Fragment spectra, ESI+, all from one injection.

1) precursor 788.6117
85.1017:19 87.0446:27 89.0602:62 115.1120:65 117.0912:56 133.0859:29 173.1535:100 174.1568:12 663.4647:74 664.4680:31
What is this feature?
C40H86NO13+; most likely C40H82O13 as [M+NH4]+. No structure assigned. This scan alone may not settle the call. (p = 0.80). Elutes at 5.8 min.
Chance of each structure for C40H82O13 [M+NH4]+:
  CCCCCCCCCCCCCCCCOCCOCCOCCOCCOCCOCCOCCOCCOCCOCCOCCOCCO 28%
  CCCCCCCCC(CCCCCC)COCCOCCOCCOCCOCCOCCOCCOCCOCCOCCOCCOCCO 4%
  CCCCCCCCCCCCC(CC)COCCOCCOCCOCCOCCOCCOCCOCCOCCOCCOCCOCCO 3%
  not listed 65%
Assigned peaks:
  85.1017: C6H13+
  87.0446: C4H7O2+
  89.0602: C4H9O2+
  115.1120: C7H15O+
  117.0912: C6H13O2+
  133.0859: C6H13O3+
  173.1535: C10H21O2+

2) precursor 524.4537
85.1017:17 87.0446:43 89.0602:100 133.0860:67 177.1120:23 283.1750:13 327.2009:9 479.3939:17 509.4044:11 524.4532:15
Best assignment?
C28H62NO7+; most likely C28H58O7 as [M+NH4]+. No structure assigned. (p = 0.85). Elutes at 5.8 min.
Chance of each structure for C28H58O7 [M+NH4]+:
  CCCCCCCCCCCCCCCCOCCOCCOCCOCCOCCOCCO 50%
  not listed 50%
Assigned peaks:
  85.1017: C6H13+
  87.0446: C4H7O2+
  283.1750: C12H27O7+
  479.3939: C26H55O7+ (loss of C2H7N)
  524.4532: C28H62NO7+ precursor

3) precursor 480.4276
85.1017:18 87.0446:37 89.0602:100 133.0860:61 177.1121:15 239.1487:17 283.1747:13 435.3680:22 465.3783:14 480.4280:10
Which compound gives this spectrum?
[M+NH4]+ of C26H54O6; a weak lead is 2-[2-[2-[2-(2-hexadecoxyethoxy)ethoxy]ethoxy]ethoxy]ethanol, CCCCCCCCCCCCCCCCOCCOCCOCCOCCOCCO or something close to it. (p = 0.57). Elutes at 5.8 min.
Chance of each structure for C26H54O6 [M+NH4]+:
  2-[2-[2-[2-(2-hexadecoxyethoxy)ethoxy]ethoxy]ethoxy]ethanol, CCCCCCCCCCCCCCCCOCCOCCOCCOCCOCCO 57%
  not listed 43%
Assigned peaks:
  85.1017: C6H13+
  87.0446: C4H7O2+
  239.1487: C10H23O6+
  435.3680: C24H51O6+ (loss of C2H7N)
  480.4280: C26H58NO6+ precursor

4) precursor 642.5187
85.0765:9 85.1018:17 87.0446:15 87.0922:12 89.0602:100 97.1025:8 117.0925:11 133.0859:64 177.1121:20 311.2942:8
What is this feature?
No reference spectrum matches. No formula scored well. Small ions: 133.0859 C6H13O3+, 89.0602 C4H9O2+, 87.0922 C4H11N2+, 87.0446 C4H7O2+, 85.1018 C6H13+, 85.0765 C4H9N2+. Elutes at 5.9 min.

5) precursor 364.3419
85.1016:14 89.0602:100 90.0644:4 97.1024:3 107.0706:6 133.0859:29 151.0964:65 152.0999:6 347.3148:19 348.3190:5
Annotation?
[M+NH4]+ of C20H42O4; a weak lead is 2-[2-(2-tetradecoxyethoxy)ethoxy]ethanol, CCCCCCCCCCCCCCOCCOCCOCCO or something close to it. (p = 0.61). Elutes at 6.0 min.
Chance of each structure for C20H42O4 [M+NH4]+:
  2-[2-(2-tetradecoxyethoxy)ethoxy]ethanol, CCCCCCCCCCCCCCOCCOCCOCCO 61%
  not listed 39%
Assigned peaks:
  85.1016: C6H13+
  107.0706: C4H11O3+
  151.0964: C6H15O4+

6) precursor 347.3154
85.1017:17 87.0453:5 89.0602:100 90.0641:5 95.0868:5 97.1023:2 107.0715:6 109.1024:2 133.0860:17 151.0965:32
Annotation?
Likely 2-[2-(2-tetradecoxyethoxy)ethoxy]ethanol, CCCCCCCCCCCCCCOCCOCCOCCO or a close isomer (C20H42O4, [M+H]+). Class: Organooxygen compounds. (p = 0.72). Elutes at 6.0 min.
Chance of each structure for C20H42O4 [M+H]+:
  2-[2-(2-tetradecoxyethoxy)ethoxy]ethanol, CCCCCCCCCCCCCCOCCOCCOCCO 72%
  not listed 28%
Assigned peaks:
  85.1017: C6H13+
  151.0965: C6H15O4+

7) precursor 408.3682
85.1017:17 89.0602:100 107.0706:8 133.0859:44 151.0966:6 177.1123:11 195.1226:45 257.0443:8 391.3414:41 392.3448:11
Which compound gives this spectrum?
[M+NH4]+ of C22H46O5; a weak lead is 2-[2-[2-(2-tetradecoxyethoxy)ethoxy]ethoxy]ethanol, CCCCCCCCCCCCCCOCCOCCOCCOCCO or something close to it. (p = 0.69). Elutes at 6.0 min.
Chance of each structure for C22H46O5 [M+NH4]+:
  2-[2-[2-(2-tetradecoxyethoxy)ethoxy]ethoxy]ethanol, CCCCCCCCCCCCCCOCCOCCOCCOCCO 69%
  not listed 31%
Assigned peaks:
  85.1017: C6H13+
  107.0706: C4H11O3+
  151.0966: C6H15O4+
  195.1226: C8H19O5+
  391.3414: C22H47O5+ (loss of NH3)

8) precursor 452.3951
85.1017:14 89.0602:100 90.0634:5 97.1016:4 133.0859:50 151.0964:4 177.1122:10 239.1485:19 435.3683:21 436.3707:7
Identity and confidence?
[M+NH4]+ of C24H50O6; a weak lead is CCCCCCCCCCCCCCOCCOCCOCCOCCOCCO or something close to it. Class: Organooxygen compounds. (p = 0.55). Elutes at 6.0 min.
Chance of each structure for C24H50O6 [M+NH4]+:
  CCCCCCCCCCCCCCOCCOCCOCCOCCOCCO 55%
  not listed 45%
Assigned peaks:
  85.1017: C6H13+
  97.1016: C7H13+
  151.0964: C6H15O4+
  239.1485: C10H23O6+
  435.3683: C24H51O6+ (loss of NH3)

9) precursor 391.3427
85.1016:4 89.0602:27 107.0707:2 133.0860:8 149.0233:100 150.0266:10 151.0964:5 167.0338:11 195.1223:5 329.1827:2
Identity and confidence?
Composition C22H47O5+; not identified further. May be an in-source fragment. Elutes at 6.0 min.

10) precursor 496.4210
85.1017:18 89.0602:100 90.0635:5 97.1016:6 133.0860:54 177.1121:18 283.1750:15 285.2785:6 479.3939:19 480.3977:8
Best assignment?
[M+NH4]+ of C26H54O7; a weak lead is 3,6,9,12,15,18-Hexaoxadotriacontan-1-ol, CCCCCCCCCCCCCCOCCOCCOCCOCCOCCOCCO or something close to it. (p = 0.59). Elutes at 6.0 min.
Chance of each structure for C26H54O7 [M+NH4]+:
  3,6,9,12,15,18-Hexaoxadotriacontan-1-ol, CCCCCCCCCCCCCCOCCOCCOCCOCCOCCOCCO 59%
  not listed 41%
Assigned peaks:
  85.1017: C6H13+
  97.1016: C7H13+
  283.1750: C12H27O7+
  479.3939: C26H55O7+ (loss of NH3)

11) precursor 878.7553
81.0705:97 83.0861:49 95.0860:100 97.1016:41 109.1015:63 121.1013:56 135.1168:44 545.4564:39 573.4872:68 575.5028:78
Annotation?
Tentative composition C57H100NO5+. This ion alone may not settle the call. (p = 0.75). Elutes at 6.0 min.
Assigned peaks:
  81.0705: C6H9+
  83.0861: C6H11+
  95.0860: C7H11+
  97.1016: C7H13+
  109.1015: C8H13+
  135.1168: C10H15+
  545.4564: C35H61O4+
  573.4872: C37H65O4+
  575.5028: C37H67O4+

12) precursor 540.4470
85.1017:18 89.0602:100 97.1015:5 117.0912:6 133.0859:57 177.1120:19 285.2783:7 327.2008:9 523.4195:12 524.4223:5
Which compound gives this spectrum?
[M+NH4]+ of C28H58O8; a weak lead is CCCCCCCCCCCCCCOCCOCCOCCOCCOCCOCCOCCO or something close to it. (p = 0.53). Elutes at 6.1 min.
Chance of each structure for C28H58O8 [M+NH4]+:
  CCCCCCCCCCCCCCOCCOCCOCCOCCOCCOCCOCCO 53%
  not listed 47%
Assigned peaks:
  85.1017: C6H13+
  97.1015: C7H13+
  117.0912: C6H13O2+
  285.2783: C18H37O2+
  327.2008: C14H31O8+
  523.4195: C28H59O8+ (loss of NH3)

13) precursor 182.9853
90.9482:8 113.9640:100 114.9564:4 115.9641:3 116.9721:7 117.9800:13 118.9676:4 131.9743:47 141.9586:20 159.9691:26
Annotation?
Likely inorganic or metal-containing ion. (p = 0.80). Elutes at 6.1 min.

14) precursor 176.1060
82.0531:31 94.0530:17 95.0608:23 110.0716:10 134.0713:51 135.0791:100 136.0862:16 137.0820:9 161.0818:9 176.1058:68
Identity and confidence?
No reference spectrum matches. No formula scored well. Small ions: 134.0713 C7H8N3+, 110.0716 C5H8N3+. Elutes at 6.1 min.

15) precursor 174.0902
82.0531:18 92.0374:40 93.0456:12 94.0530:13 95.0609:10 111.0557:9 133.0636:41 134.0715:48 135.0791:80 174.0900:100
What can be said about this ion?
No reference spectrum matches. No formula scored well. Small ions: 134.0715 C7H8N3+. Elutes at 6.2 min.

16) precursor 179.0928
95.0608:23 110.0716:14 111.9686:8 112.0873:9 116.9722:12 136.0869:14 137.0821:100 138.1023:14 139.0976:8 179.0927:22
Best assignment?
C8H11N4O+; most likely C8H10N4O as [M+H]+. No structure assigned. (p = 0.84). Elutes at 6.2 min.
Assigned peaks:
  95.0608: C5H7N2+ (loss of C3H4N2O)
  110.0716: C5H8N3+ (loss of C3H3NO)
  112.0873: C5H10N3+ (loss of C3HNO)
  136.0869: C7H10N3+ (loss of HNCO)
  137.0821: C6H9N4+ (loss of C2H2O)
  179.0927: C8H11N4O+ precursor

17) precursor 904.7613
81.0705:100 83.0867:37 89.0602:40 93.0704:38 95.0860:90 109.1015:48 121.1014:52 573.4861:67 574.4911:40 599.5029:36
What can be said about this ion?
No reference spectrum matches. No formula scored well. Small ions: 109.1015 C8H13+, 95.0860 C7H11+, 93.0704 C7H9+, 89.0602 C4H9O2+, 81.0705 C6H9+. Elutes at 6.2 min.

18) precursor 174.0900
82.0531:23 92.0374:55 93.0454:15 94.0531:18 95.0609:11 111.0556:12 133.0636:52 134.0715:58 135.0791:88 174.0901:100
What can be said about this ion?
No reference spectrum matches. No formula scored well. Small ions: 134.0715 C7H8N3+, 95.0609 C5H7N2+. Elutes at 6.2 min.

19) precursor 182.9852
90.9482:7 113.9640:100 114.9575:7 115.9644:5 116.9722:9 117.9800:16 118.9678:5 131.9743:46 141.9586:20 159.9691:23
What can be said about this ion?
Likely inorganic or metal-containing ion. (p = 0.80). Elutes at 6.3 min.

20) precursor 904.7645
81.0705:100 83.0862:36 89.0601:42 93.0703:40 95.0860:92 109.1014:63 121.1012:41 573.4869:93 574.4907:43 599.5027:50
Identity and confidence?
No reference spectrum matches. No formula scored well. Small ions: 109.1014 C8H13+, 95.0860 C7H11+, 93.0703 C7H9+, 89.0601 C4H9O2+, 83.0862 C6H11+, 81.0705 C6H9+. Elutes at 6.3 min.

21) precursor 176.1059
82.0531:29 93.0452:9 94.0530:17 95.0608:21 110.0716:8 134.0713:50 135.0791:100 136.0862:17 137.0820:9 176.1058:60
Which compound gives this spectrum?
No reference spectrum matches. No formula scored well. Small ions: 134.0713 C7H8N3+, 110.0716 C5H8N3+. Elutes at 6.3 min.

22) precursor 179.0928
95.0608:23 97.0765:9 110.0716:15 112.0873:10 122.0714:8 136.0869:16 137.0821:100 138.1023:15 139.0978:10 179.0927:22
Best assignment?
C8H11N4O+; most likely C8H10N4O as [M+H]+. No structure assigned. (p = 0.84). Elutes at 6.4 min.
Assigned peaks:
  95.0608: C5H7N2+ (loss of C3H4N2O)
  97.0765: C5H9N2+ (loss of C3H2N2O)
  110.0716: C5H8N3+ (loss of C3H3NO)
  112.0873: C5H10N3+ (loss of C3HNO)
  122.0714: C6H8N3+ (loss of C2H3NO)
  136.0869: C7H10N3+ (loss of HNCO)
  137.0821: C6H9N4+ (loss of C2H2O)
  179.0927: C8H11N4O+ precursor

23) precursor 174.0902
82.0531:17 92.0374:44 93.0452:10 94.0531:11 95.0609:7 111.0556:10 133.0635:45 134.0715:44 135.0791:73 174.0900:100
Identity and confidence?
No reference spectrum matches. No formula scored well. Small ions: 134.0715 C7H8N3+. Elutes at 6.4 min.

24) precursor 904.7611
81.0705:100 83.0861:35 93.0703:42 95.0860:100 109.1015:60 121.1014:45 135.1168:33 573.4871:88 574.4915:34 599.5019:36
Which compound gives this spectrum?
Tentative composition C53H103NNaO8+. This ion alone may not settle the call. (p = 0.60). Elutes at 6.4 min.
Assigned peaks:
  81.0705: C6H9+
  83.0861: C6H11+
  93.0703: C7H9+
  95.0860: C7H11+
  109.1015: C8H13+
  135.1168: C10H15+
  573.4871: C35H66NaO4+
  599.5019: C37H68NaO4+

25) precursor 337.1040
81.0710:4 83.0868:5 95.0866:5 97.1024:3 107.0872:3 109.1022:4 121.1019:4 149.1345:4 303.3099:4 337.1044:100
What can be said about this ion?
Composition C18H18NaO5+; not identified further. This ion alone may not settle the call. Elutes at 6.4 min.

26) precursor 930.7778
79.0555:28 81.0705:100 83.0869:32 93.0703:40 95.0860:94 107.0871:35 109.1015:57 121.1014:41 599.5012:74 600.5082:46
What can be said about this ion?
Tentative composition C57H104NO8+. (p = 0.54). Elutes at 6.4 min.
Assigned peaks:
  81.0705: C6H9+
  93.0703: C7H9+
  95.0860: C7H11+
  109.1015: C8H13+

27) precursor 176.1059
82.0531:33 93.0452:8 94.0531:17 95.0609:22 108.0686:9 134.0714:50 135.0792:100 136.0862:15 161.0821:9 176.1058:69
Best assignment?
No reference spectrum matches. No formula scored well. Small ions: 161.0821 C8H9N4+, 134.0714 C7H8N3+. Elutes at 6.5 min.

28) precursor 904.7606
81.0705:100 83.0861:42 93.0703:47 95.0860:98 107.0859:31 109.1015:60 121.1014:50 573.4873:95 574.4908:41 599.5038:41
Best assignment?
Tentative composition C53H103NNaO8+. This ion alone may not settle the call. (p = 0.58). Elutes at 6.5 min.
Assigned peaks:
  81.0705: C6H9+
  83.0861: C6H11+
  93.0703: C7H9+
  95.0860: C7H11+
  107.0859: C8H11+
  109.1015: C8H13+
  573.4873: C35H66NaO4+
  599.5038: C37H68NaO4+

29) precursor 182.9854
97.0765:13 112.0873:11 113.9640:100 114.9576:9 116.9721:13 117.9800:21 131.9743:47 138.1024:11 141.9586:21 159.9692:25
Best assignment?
Likely inorganic or metal-containing ion. (p = 0.80). Elutes at 6.5 min.

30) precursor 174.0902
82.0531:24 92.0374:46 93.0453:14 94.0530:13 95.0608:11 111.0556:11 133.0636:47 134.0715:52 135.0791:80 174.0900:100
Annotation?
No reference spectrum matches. No formula scored well. Small ions: 134.0715 C7H8N3+. Elutes at 6.5 min.

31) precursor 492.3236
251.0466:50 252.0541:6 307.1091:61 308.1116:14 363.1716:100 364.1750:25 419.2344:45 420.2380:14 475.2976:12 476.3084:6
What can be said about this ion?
[M+NH4]+ of C28H43O4P; best candidate, uncertain: bis(2,4-ditert-butylphenyl) hydrogen phosphate, CC(C)(C)c1ccc(OP(=O)(O)Oc2ccc(C(C)(C)C)cc2C(C)(C)C)c(C(C)(C)C)c1. Class: Organic phosphoric acids and derivatives. (p = 0.64). Elutes at 6.6 min.
Chance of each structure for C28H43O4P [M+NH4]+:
  bis(2,4-ditert-butylphenyl) hydrogen phosphate, CC(C)(C)c1ccc(OP(=O)(O)Oc2ccc(C(C)(C)C)cc2C(C)(C)C)c(C(C)(C)C)c1 64%
  bis(2,6-ditert-butylphenyl) hydrogen phosphate, CC(C)(C)c1cccc(C(C)(C)C)c1OP(=O)(O)Oc1c(C(C)(C)C)cccc1C(C)(C)C 4%
  bis(3,5-ditert-butylphenyl) hydrogen phosphate, CC(C)(C)c1cc(OP(=O)(O)Oc2cc(C(C)(C)C)cc(C(C)(C)C)c2)cc(C(C)(C)C)c1 3%
  not listed 29%
Assigned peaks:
  251.0466: C12H12O4P+
  307.1091: C16H20O4P+
  363.1716: C20H28O4P+
  419.2344: C24H36O4P+ (loss of C4H11N)
  475.2976: C28H44O4P+ (loss of NH3)

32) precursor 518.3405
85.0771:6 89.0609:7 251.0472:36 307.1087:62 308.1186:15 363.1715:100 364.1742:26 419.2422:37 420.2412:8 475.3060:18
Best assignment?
Tentative composition C30H49NO4P+. (p = 0.70). Elutes at 6.6 min.
Assigned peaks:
  251.0472: C12H12O4P+
  307.1087: C16H20O4P+
  308.1186: C16H21O4P+•
  363.1715: C20H28O4P+

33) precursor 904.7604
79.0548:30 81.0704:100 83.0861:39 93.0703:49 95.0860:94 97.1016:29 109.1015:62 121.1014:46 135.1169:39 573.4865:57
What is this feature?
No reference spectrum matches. No formula scored well. Small ions: 135.1169 C10H15+, 109.1015 C8H13+, 97.1016 C7H13+, 95.0860 C7H11+, 93.0703 C7H9+, 83.0861 C6H11+, 81.0704 C6H9+, 79.0548 C6H7+. Elutes at 6.6 min.

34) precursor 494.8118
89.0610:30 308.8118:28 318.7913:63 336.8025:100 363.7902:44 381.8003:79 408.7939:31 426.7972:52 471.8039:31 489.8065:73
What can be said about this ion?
Likely inorganic or metal-containing ion. (p = 0.80). Elutes at 6.6 min.

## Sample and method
Listed for the study as a whole: Homo sapiens, environmental samples
Instrument: Orbitrap (Q-Exactive)
Study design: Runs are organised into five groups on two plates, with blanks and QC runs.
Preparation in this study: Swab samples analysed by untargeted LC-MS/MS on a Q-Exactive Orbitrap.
Run details: material: swab
Repository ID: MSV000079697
